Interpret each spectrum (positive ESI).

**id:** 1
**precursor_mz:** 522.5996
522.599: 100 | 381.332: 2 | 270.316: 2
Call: Ion formula C36H76N+; adduct and structure open. A better scan would help confirm this. Estimated probability 0.91. Retention 595 s.
Fragment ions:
522.599: C36H76N+ (precursor)
270.316: C18H40N+

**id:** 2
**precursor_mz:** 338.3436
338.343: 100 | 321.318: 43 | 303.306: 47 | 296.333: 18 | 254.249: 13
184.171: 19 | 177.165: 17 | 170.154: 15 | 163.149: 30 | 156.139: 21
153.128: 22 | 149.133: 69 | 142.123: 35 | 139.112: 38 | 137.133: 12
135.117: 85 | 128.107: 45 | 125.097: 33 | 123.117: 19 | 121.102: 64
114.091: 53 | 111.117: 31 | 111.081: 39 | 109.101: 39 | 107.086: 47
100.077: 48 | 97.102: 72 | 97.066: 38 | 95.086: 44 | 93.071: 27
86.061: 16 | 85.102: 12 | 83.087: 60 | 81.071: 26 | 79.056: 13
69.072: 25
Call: A weak lead: FA 22:1 amide, C22H43NO, [M+H]+. Estimated probability 0.50. Retention 585 s.
Fragment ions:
338.343: C22H44NO+ (precursor)
303.306: C22H39+ loss of H2O + NH3
254.249: C16H32NO+ loss of C6H12
177.165: C13H21+ loss of C9H23NO
170.154: C10H20NO+ loss of C12H24
163.149: C12H19+ loss of C10H25NO
156.139: C9H18NO+ loss of C13H26
153.128: C10H17O+ loss of C12H27N
149.133: C11H17+ loss of C11H27NO
142.123: C8H16NO+ loss of C14H28
139.112: C9H15O+ loss of C13H29N
137.133: C10H17+
135.117: C10H15+
128.107: C7H14NO+
125.097: C8H13O+
123.117: C9H15+
121.102: C9H13+
114.091: C6H12NO+
111.117: C8H15+
111.081: C7H11O+
109.101: C8H13+
107.086: C8H11+
97.102: C7H13+
97.066: C6H9O+
95.086: C7H11+
85.102: C6H13+

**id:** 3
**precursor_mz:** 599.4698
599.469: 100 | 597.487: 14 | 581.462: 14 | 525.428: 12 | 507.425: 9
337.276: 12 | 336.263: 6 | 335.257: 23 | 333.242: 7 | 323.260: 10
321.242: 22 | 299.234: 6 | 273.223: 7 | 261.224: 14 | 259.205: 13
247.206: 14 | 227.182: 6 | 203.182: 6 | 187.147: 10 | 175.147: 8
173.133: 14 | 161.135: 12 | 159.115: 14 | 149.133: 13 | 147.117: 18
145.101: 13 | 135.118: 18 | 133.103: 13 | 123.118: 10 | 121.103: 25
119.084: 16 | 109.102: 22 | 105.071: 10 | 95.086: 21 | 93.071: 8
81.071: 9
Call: Ion formula C38H63O5+; adduct and structure open. Retention 600 s.

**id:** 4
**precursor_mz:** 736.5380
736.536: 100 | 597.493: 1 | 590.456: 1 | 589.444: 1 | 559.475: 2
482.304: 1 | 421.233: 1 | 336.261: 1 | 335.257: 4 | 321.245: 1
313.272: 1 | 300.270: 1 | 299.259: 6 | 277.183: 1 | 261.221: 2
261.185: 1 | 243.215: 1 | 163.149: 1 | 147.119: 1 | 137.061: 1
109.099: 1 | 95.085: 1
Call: Low-mass fragments fit 163.149 C12H19+, 137.061 C8H9O2+, 95.085 C7H11+. Retention 602 s.

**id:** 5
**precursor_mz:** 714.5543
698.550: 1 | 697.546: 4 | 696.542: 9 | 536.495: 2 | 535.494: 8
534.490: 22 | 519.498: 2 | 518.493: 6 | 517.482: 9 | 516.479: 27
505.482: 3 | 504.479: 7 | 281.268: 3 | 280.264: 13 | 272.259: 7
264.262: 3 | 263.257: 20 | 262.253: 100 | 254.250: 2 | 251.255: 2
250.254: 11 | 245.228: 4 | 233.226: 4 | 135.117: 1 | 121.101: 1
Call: A weak lead: HexCer 34:2;O3, C40H75NO9, [M+H]+. Estimated probability 0.53. Retention 597 s.
Fragment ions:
696.542: C40H74NO8+ loss of H2O
534.490: C34H64NO3+ loss of C6H12O6
518.493: C34H64NO2+ loss of C6H12O7
516.479: C34H62NO2+ loss of C6H14O7
504.479: C33H62NO2+
280.264: C18H34NO+
272.259: C16H34NO2+
262.253: C18H32N+
250.254: C17H32N+
233.226: C17H29+

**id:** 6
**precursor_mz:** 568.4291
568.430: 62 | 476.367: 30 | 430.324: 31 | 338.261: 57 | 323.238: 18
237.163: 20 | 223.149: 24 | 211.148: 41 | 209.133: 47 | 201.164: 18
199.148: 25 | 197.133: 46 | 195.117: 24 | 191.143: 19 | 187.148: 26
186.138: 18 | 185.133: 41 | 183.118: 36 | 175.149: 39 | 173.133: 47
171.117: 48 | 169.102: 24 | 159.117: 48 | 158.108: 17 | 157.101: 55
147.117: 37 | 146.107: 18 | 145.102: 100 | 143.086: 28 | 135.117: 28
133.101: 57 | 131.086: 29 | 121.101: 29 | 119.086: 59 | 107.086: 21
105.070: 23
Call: Low-mass fragments fit 173.133 C13H17+, 171.117 C13H15+, 169.102 C13H13+, 159.117 C12H15+, 157.101 C12H13+, 147.117 C11H15+, 145.102 C11H13+, 143.086 C11H11+, 135.117 C10H15+, 133.101 C10H13+, 131.086 C10H11+, 121.101 C9H13+, 119.086 C9H11+, 107.086 C8H11+, 105.070 C8H9+. Retention 580 s.

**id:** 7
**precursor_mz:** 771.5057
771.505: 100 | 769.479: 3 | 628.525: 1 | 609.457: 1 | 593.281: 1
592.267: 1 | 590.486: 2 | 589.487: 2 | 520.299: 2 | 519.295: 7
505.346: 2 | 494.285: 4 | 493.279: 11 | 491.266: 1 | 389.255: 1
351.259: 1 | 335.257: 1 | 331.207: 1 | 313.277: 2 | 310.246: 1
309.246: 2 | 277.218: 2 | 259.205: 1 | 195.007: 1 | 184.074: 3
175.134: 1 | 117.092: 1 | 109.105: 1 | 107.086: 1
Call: Ion formula probably C40H75NaO10P+. What was isolated is the M+2 isotope of that ion. Retention 607 s.

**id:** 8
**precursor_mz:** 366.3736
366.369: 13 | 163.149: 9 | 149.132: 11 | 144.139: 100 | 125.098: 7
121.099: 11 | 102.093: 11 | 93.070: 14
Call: Likely formula C24H47NO ([M+H]+, ion C24H48NO+). A better scan would help confirm this. Estimated probability 0.76. Retention 621 s.
Fragment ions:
366.369: C24H48NO+ (precursor)
163.149: C12H19+
149.132: C11H17+
144.139: C8H18NO+
93.070: C7H9+

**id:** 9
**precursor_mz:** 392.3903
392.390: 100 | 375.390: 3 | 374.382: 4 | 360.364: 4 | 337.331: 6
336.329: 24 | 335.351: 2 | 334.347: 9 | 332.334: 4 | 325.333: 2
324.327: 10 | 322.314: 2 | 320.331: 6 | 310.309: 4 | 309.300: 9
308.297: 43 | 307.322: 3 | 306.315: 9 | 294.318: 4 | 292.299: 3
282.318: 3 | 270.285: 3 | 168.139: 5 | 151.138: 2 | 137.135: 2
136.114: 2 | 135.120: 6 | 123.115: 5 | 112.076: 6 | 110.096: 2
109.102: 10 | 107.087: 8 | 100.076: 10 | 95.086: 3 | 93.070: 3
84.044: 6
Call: Neutral losses: C4H8 to 336.329, C5H8 to 324.327. Low-mass fragments fit 168.139 C10H18NO+, 112.076 C6H10NO+, 110.096 C7H12N+, 109.102 C8H13+, 100.076 C5H10NO+, 95.086 C7H11+, 93.070 C7H9+, 84.044 C4H6NO+. Retention 607 s.

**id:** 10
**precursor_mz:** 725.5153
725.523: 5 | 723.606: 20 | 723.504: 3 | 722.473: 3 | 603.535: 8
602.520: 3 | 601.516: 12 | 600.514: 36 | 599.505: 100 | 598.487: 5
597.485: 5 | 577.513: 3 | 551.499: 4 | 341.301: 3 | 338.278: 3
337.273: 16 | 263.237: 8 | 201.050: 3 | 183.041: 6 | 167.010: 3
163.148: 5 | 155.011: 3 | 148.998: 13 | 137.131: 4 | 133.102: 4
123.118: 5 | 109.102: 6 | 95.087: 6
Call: Likely formula C41H73O8P ([M+H]+, ion C41H74O8P+). Estimated probability 0.95. Retention 575 s.
Fragment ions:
603.535: C39H71O4+ loss of C2H3O4P
600.514: C39H68O4+•
599.505: C39H67O4+ loss of C2H7O4P
337.273: C21H37O3+
263.237: C18H31O+
183.041: C5H12O5P+
163.148: C12H19+
Ranked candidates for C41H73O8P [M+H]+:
CCCCCC=CCC=CCCCCCCCC(=O)OCC(COP(=O)(O)OCC)OC(=O)CCCCCCCC=CCC=CCCCCC: 0.30
CCC=CCC=CCC=CCCCCCCCCCC(=O)OC(COC(=O)CCCCCCCC=CCCCCCC)COP(=O)(O)OCC: 0.09
other: 0.61

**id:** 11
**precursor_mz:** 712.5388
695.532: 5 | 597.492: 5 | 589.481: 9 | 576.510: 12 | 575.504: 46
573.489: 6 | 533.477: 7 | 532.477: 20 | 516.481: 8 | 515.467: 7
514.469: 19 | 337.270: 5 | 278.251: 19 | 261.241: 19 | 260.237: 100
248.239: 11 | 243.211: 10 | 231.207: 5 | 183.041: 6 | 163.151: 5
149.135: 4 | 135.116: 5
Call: A weak lead: HexCer 34:3;O3, C40H73NO9, [M+H]+. Estimated probability 0.67. Retention 576 s.
Fragment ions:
589.481: C37H65O5+ loss of C3H9NO4
575.504: C37H67O4+ loss of C3H7NO5
573.489: C37H65O4+ loss of C3H9NO5
515.467: C31H63O5+ loss of C9H11NO4
260.237: C18H30N+
248.239: C17H30N+
243.211: C18H27+
135.116: C10H15+

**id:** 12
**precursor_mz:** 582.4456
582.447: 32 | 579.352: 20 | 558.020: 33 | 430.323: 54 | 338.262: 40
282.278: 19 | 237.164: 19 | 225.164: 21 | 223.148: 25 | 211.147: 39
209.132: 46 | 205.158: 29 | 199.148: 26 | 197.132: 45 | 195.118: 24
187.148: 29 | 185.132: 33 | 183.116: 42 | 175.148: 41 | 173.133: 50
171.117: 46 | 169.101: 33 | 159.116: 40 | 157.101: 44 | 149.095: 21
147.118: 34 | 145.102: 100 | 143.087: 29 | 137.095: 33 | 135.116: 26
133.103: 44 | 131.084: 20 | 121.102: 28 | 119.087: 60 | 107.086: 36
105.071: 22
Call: Low-mass fragments fit 173.133 C13H17+, 171.117 C13H15+, 169.101 C13H13+, 159.116 C12H15+, 157.101 C12H13+, 145.102 C11H13+, 135.116 C10H15+, 121.102 C9H13+, 107.086 C8H11+, 105.071 C8H9+. Retention 633 s.

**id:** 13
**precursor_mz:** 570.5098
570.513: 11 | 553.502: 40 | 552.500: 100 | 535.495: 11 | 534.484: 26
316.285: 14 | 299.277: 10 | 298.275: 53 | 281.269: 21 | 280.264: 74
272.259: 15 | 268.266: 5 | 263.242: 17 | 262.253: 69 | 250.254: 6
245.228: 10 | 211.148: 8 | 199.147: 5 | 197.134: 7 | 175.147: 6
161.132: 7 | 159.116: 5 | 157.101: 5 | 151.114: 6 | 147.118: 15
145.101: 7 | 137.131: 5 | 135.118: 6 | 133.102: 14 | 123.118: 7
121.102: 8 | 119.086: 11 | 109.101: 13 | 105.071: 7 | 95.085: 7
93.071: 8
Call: Likely formula C34H67NO5 ([M+H]+, ion C34H68NO5+). Estimated probability 0.97. Retention 620 s.
Fragment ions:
570.513: C34H68NO5+ (precursor)
552.500: C34H66NO4+ loss of H2O
316.285: C18H38NO3+
298.275: C18H36NO2+
280.264: C18H34NO+
272.259: C16H34NO2+
262.253: C18H32N+
250.254: C17H32N+
211.148: C16H19+
197.134: C15H17+
161.132: C12H17+
157.101: C12H13+
145.101: C11H13+
135.118: C10H15+
133.102: C10H13+
123.118: C9H15+
121.102: C9H13+
119.086: C9H11+
109.101: C8H13+
95.085: C7H11+
93.071: C7H9+

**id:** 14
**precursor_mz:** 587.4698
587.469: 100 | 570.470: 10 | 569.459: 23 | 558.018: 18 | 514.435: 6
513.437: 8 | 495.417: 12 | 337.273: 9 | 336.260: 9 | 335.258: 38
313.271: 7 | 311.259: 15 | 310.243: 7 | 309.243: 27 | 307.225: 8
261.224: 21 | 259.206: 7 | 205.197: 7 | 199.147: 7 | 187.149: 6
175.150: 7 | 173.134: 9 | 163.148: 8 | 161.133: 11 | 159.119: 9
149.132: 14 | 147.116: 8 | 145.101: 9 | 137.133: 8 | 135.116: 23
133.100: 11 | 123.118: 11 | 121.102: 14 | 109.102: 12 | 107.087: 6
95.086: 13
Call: Ion formula probably C37H63O5+. Retention 607 s.
Fragment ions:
587.469: C37H63O5+ (precursor)
569.459: C37H61O4+ loss of H2O
337.273: C21H37O3+
335.258: C21H35O3+
311.259: C19H35O3+
309.243: C19H33O3+
259.206: C18H27O+
187.149: C14H19+
163.148: C12H19+
161.133: C12H17+
149.132: C11H17+
145.101: C11H13+
137.133: C10H17+
135.116: C10H15+
133.100: C10H13+
121.102: C9H13+
109.102: C8H13+
95.086: C7H11+

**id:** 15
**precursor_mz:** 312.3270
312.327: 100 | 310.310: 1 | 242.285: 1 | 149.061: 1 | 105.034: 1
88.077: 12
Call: Ion formula C20H42NO+; adduct and structure open. A better scan would help confirm this. Retention 566 s.

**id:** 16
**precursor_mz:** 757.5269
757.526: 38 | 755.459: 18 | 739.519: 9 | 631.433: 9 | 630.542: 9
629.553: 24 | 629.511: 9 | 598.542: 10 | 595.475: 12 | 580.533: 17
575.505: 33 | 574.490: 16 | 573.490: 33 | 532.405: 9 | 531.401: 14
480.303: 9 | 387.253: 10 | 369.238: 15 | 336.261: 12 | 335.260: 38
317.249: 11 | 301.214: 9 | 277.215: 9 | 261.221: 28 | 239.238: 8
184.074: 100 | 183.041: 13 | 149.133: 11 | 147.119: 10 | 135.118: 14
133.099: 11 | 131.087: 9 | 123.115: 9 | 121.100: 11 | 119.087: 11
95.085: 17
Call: Neutral losses: C6H10O5 to 595.475. Low-mass fragments fit 135.118 C10H15+, 95.085 C7H11+. Candidate ion formulas, none certain: C44H74N2O6P+ (score 0.15, explains 88%). Retention 613 s.

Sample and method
Source given for the study: food metagenome
Mass spectrometer: maXis
This injection: method: C18 reverse phase UHPLC, ESI positive, Bruker maXis impact HD; food category: food_source_plant; material: Thyme; setting: solid material, frozen; extract: ethanol-water (19:1)
Project: GFOP - Food - Beverage - Data set 1
